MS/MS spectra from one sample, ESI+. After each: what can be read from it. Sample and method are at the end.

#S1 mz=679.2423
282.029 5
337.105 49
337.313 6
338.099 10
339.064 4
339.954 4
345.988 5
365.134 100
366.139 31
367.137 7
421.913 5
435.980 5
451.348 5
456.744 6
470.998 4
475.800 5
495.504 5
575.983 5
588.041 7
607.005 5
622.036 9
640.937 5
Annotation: Tentative composition C35H35N8O5S+. A better scan would help confirm this. Estimated probability 0.70. RT = 90 s.
Possible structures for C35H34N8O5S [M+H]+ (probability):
- [C-]#[N+]C(=Cc1cc2c(s1)-c1ccc(N(C)CCOC(=O)NCc3ccc(COc4nc(N)nc5nc[nH]c45)cc3)cc1C2(C)C)C(=O)OC 0.15
- COC(=O)C(C#N)=Cc1cc2c(s1)-c1ccc(N(C)CCOC(=O)NCc3ccc(COc4nc(N)nc5nc[nH]c45)cc3)cc1C2(C)C 0.09
- not listed 0.76

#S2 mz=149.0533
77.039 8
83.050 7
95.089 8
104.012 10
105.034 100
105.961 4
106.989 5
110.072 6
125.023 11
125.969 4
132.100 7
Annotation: No annotation. RT = 65 s

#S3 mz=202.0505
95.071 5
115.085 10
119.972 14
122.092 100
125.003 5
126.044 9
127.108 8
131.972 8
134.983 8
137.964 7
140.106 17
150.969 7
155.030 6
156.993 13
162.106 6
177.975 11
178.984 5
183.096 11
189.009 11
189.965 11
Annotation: Tentative composition C6H13NNaO3S+. Some main peaks are unassigned, so the spectrum may be mixed. RT = 49 s

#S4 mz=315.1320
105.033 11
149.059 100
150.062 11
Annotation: Tentative composition C15H20N2NaO4+. Another ion of the same compound would help confirm this. Estimated probability 0.70. RT = 93 s.
Annotated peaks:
- 149.059: C9H9O2+
- 105.033: C7H5O+

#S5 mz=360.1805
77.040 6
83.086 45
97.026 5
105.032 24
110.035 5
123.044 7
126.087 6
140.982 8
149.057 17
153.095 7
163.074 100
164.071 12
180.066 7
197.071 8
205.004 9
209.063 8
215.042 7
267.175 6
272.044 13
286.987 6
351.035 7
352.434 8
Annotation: Likely formula C20H25NO5 ([M+H]+, ion C20H26NO5+). Estimated probability 0.78. RT = 48 s.
Annotated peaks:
- 267.175: C19H23O+
- 180.066: C9H10NO3+
- 164.071: C9H10NO2+
- 163.074: C10H11O2+
- 123.044: C7H7O2+
- 105.032: C7H5O+
- 83.086: C6H11+
Possible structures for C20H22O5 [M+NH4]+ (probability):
- Di(propylene glycol) dibenzoate, CC(COCC(C)OC(=O)c1ccccc1)OC(=O)c1ccccc1 0.15
- not listed 0.85

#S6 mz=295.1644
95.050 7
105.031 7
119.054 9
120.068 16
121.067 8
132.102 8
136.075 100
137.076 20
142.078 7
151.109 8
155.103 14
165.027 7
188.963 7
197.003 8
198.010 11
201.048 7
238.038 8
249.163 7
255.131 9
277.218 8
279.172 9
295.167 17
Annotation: Tentatively H-Tyr-Ile-OH, CCC(C)C(NC(=O)C(N)Cc1ccc(O)cc1)C(=O)O or a related isomer (C15H22N2O4, [M+H]+). Estimated probability 0.58. RT = 112 s.
Annotated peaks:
- 295.167: C15H23N2O4+ precursor
- 136.075: C8H10NO+
- 132.102: C6H14NO2+
- 95.050: C6H7O+
Possible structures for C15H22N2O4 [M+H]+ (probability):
- H-Tyr-Leu-OH, CC(C)CC(NC(=O)C(N)Cc1ccc(O)cc1)C(=O)O 0.14
- H-Tyr-Ile-OH, CCC(C)C(NC(=O)C(N)Cc1ccc(O)cc1)C(=O)O 0.07
- not listed 0.79

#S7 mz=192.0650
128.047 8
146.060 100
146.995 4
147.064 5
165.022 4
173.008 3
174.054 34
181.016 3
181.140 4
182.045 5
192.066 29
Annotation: [M+H]+ of C10H9NO3; best candidate, uncertain: (2-oxo-2,3-dihydro-1H-indol-3-yl)acetic acid, O=C(O)CC1C(O)=Nc2ccccc21. A better scan would help confirm this. Estimated probability 0.56. RT = 127 s.
Annotated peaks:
- 192.066: C10H10NO3+ precursor
- 174.054: C10H8NO2+
- 146.060: C9H8NO+
Possible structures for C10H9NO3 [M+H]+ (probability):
- (2-oxo-2,3-dihydro-1H-indol-3-yl)acetic acid, O=C(O)CC1C(O)=Nc2ccccc21 0.56
- 5-hydroxyindole-3-acetic acid, O=C(O)Cc1c[nH]c2ccc(O)cc12 0.04
- not listed 0.40

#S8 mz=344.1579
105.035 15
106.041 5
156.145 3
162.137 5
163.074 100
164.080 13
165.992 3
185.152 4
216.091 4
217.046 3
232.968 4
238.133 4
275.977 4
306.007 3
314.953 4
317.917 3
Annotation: [M+H]+ of C20H22O5; best candidate, uncertain: Di(propylene glycol) dibenzoate, CC(COCC(C)OC(=O)c1ccccc1)OC(=O)c1ccccc1. Class: Benzene and substituted derivatives. What was isolated is the M+1 isotope of that ion. Estimated probability 0.56. RT = 43 s

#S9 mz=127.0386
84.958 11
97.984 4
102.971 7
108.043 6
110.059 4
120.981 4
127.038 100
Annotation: Tentative composition C6H7O3+. A better scan would help confirm this. RT = 37 s

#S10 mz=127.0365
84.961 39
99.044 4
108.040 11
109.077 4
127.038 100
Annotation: Reads as inorganic or metal-containing ion. A better scan would help confirm this. Estimated probability 0.54. RT = 86 s

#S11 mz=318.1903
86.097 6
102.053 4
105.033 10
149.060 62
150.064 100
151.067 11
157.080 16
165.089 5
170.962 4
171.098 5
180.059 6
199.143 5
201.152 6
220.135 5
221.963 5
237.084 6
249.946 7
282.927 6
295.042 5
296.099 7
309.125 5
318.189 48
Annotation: The ion is C15H28NO6+. A better scan would help confirm this. Some main peaks are unassigned, so the spectrum may be mixed. RT = 126 s

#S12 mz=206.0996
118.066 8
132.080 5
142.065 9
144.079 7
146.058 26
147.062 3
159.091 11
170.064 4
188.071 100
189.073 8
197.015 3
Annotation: Low-mass fragments fit 118.066 C8H8N+. RT = 56 s

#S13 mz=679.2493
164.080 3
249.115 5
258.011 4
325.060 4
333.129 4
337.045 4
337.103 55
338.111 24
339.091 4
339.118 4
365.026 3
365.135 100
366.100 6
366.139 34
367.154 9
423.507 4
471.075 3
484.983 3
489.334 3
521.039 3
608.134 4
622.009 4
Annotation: Tentative composition C35H35N8O5S+. A better scan would help confirm this. Estimated probability 0.64. RT = 95 s.
Possible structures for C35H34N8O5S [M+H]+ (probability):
- [C-]#[N+]C(=Cc1cc2c(s1)-c1ccc(N(C)CCOC(=O)NCc3ccc(COc4nc(N)nc5nc[nH]c45)cc3)cc1C2(C)C)C(=O)OC 0.13
- COC(=O)C(C#N)=Cc1cc2c(s1)-c1ccc(N(C)CCOC(=O)NCc3ccc(COc4nc(N)nc5nc[nH]c45)cc3)cc1C2(C)C 0.08
- not listed 0.79

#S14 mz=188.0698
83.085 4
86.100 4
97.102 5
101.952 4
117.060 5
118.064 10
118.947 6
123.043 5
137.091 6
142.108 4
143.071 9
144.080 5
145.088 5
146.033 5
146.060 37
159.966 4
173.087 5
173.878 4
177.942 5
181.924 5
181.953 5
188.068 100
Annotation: Mass differences fit C2H2O to 146.060, CO2 to 144.080. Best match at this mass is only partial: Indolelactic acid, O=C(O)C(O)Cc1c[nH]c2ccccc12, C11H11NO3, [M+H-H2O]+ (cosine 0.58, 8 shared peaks). RT = 54 s

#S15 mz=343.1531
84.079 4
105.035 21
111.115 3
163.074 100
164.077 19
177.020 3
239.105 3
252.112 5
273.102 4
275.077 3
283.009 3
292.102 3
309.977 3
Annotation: Tentatively Di(propylene glycol) dibenzoate, CC(COCC(C)OC(=O)c1ccccc1)OC(=O)c1ccccc1 or a related isomer (C20H22O5, [M+H]+). A better scan would help confirm this. Estimated probability 0.68. RT = 43 s.
Annotated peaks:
- 163.074: C10H11O2+
- 105.035: C7H5O+
Possible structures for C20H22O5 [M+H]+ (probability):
- Di(propylene glycol) dibenzoate, CC(COCC(C)OC(=O)c1ccccc1)OC(=O)c1ccccc1 0.46
- 2-(2-benzoyloxypropoxy)propyl benzoate, CC(COC(=O)c1ccccc1)OCC(C)OC(=O)c1ccccc1 0.08
- 3-(3-benzoyloxypropoxy)propyl benzoate, O=C(OCCCOCCCOC(=O)c1ccccc1)c1ccccc1 0.06
- not listed 0.40

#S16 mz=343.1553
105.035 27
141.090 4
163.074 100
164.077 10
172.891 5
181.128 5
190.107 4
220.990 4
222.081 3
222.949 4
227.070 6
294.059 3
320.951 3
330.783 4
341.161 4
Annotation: The ion is C20H23O5+. A better scan would help confirm this. Some main peaks are unassigned, so the spectrum may be mixed. RT = 96 s

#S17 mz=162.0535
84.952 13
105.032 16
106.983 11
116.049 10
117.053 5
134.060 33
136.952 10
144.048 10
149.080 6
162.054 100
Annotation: Tentative composition C7H9NNaO2+. A better scan would help confirm this. RT = 89 s

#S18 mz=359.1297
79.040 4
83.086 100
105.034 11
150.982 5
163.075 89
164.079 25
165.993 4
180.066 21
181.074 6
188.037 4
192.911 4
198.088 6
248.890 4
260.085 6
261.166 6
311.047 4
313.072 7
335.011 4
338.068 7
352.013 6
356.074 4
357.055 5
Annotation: Tentative composition C12H27N2O6S2+. Another ion of the same compound would help confirm this. Estimated probability 0.57. RT = 51 s.
Annotated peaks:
- 180.066: C9H10NO3+
- 163.075: C10H11O2+
- 150.982: C2H3N2O4S+
- 105.034: C7H5O+
- 83.086: C6H11+

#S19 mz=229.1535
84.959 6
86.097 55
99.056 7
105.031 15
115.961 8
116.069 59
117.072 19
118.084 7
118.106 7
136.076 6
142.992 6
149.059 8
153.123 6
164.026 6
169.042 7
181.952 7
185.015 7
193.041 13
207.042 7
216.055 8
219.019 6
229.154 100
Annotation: The ion is C11H21N2O3+. A better scan would help confirm this. RT = 60 s

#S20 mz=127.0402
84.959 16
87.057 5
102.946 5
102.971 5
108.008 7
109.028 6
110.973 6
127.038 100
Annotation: Tentative composition C6H7O3+. A better scan would help confirm this. RT = 101 s

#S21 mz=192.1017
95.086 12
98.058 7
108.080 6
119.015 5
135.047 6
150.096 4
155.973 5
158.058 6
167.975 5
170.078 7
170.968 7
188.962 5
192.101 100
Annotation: Tentative composition C11H14NO2+. RT = 121 s

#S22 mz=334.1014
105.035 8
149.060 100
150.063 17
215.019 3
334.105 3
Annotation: Ranked ion formulas (unconfirmed): C16H17FN3O2S+ 0.25. RT = 66 s

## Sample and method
Organism: Homo sapiens
Mass spectrometer: impact
Study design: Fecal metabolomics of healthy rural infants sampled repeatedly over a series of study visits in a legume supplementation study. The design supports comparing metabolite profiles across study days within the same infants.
Material: feces
Clinical group: healthy
Method: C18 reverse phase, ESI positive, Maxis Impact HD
Extract: ethanol-water (9:1)
Time: day 6
Title: Malawi Legume Study
